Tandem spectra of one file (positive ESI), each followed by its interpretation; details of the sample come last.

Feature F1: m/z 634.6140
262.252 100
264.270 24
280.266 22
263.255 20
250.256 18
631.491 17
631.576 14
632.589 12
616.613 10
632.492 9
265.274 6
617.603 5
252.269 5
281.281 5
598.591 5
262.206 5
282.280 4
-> Tentative composition C41H80NO3+. This spectrum alone may not be enough to confirm it. Observed at 667 s.

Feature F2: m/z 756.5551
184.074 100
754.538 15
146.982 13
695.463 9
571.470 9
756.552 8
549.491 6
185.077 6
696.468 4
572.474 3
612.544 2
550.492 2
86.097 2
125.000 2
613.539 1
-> C42H79NO8P+; most likely C42H78NO8P as [M+H]+. No structure assigned. Class: Glycerophospholipids. Observed at 599 s.

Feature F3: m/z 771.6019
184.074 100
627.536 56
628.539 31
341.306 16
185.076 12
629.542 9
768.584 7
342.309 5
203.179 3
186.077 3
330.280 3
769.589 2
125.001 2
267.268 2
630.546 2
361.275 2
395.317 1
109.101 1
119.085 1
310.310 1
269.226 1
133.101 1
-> Tentatively the lipid PE O-36:2 (C41H80NO7P, [M+CH3CN+H]+). This ion alone may not settle the call. Observed at 635 s.

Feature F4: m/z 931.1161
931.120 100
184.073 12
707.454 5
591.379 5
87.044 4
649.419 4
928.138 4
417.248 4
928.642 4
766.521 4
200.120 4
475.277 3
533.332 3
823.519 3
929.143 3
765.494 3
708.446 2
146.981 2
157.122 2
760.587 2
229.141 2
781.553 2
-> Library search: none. No formula scored well. Fragments with one fitting formula: 157.122 C9H17O2+, 87.044 C4H7O2+. Observed at 678 s.

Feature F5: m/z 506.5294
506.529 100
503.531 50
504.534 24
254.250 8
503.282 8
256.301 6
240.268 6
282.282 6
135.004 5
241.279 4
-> Likely inorganic or metal-containing ion. Observed at 737 s.

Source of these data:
Source given for the study: food metagenome
Instrument: maXis
Sample metadata: method: C18 reverse phase UHPLC, ESI positive, Bruker maXis impact HD; setting: solid material, frozen; extract: ethanol-water (19:1); material: Salami_dry_or_hard
Title: GFOP - Food - Beverage - Data set 1
MassIVE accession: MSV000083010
